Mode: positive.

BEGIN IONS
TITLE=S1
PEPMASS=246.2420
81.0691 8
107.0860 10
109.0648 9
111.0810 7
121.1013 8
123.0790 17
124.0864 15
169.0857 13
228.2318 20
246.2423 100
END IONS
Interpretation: The ion is C14H32NO2+. This scan alone may not settle the call. tR 305 s.

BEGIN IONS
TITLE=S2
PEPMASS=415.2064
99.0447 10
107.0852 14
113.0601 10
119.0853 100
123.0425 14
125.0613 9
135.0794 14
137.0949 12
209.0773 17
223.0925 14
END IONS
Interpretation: Tentative composition C22H32NaO6+. This scan alone may not settle the call. tR 377 s.
Peaks: 99.0447 C5H7O2+; 107.0852 C8H11+; 113.0601 C6H9O2+; 119.0853 C9H11+; 135.0794 C9H11O+
Ranked candidates for C22H32O6 [M+Na]+: CC(=O)OC1(C)C(OC(=O)C2(C)OC2C)CCC2(C)CC(=O)C(=C(C)C)CC21 (14%); not listed (86%)

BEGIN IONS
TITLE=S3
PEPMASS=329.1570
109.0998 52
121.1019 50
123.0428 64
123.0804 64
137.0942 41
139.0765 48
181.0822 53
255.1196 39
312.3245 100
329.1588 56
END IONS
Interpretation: Unassigned. tR 430 s.

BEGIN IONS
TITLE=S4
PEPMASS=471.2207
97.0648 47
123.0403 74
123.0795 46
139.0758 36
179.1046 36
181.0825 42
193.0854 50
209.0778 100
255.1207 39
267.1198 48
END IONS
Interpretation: No confident match or formula. tR 549 s.

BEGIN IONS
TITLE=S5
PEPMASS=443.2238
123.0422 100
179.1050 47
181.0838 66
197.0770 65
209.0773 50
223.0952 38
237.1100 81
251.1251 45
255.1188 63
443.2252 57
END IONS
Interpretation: Tentative composition C20H36NaO9+. This scan alone may not settle the call. tR 559 s.
Peaks: 251.1251 C12H20NaO4+ (loss of C8H16O5); 443.2252 precursor

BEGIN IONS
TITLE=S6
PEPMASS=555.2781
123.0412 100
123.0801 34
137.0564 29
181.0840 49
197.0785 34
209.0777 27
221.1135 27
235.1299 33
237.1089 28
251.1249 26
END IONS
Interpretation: Not annotated. tR 561 s.

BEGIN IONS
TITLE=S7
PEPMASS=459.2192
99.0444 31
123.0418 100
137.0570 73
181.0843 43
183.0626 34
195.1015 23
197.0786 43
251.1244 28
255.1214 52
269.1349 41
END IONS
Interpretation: Reads as magnesium adduct ion (MgC16H38N3O8Cl+). tR 561 s.

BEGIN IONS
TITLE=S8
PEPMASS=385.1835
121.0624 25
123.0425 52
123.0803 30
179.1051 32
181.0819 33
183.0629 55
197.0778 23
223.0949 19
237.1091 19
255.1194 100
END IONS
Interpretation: Ranked ion formulas (unconfirmed): C17H30NaO8+ (90% of fragment height). tR 566 s.

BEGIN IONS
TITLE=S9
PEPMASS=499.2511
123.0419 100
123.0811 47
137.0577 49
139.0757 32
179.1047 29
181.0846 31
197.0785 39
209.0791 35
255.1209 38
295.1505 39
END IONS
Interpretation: Likely formula C23H40O10 ([M+Na]+, ion C23H40NaO10+). This scan alone may not settle the call. tR 567 s.

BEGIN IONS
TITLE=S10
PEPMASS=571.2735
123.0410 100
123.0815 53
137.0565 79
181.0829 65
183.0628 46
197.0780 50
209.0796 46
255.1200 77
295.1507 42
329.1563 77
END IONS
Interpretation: Ranked ion formulas (unconfirmed): C26H44NaO12+ (100% of fragment height). tR 573 s.

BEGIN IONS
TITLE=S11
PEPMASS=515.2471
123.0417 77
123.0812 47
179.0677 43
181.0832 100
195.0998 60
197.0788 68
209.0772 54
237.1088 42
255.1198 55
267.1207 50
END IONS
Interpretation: Tentative composition C23H40NaO11+. This scan alone may not settle the call. tR 577 s.

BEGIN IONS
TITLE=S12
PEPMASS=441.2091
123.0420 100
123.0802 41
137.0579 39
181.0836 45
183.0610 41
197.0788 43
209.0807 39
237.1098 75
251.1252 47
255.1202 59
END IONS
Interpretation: Tentative composition C20H34NaO9+. This scan alone may not settle the call. tR 585 s.
Peaks: 251.1252 C12H20NaO4+ (loss of C8H14O5)

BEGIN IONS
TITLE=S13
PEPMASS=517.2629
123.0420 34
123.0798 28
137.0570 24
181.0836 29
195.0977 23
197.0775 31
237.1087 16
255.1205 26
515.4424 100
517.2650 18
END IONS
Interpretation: Unassigned. tR 586 s.

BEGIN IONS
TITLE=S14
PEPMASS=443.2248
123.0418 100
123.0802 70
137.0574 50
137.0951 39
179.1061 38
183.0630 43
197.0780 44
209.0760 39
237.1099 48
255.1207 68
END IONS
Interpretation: Likely formula C20H36O9 ([M+Na]+, ion C20H36NaO9+). tR 593 s.

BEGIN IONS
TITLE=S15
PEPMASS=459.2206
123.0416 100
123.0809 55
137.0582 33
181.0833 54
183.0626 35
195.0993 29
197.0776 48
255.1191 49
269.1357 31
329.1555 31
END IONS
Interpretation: Tentative composition C20H36NaO10+. Another ion of the same compound would help confirm this. tR 594 s.
Peaks: 269.1357 C12H22NaO5+ (loss of C8H14O5); 329.1555 C14H26NaO7+ (loss of C6H10O3)

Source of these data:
Mass spectrometer: maXis
Run type: blank
Method: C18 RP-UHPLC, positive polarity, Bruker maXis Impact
Project: CIAO C18-LC-MS/MS Positive Polarity
Repository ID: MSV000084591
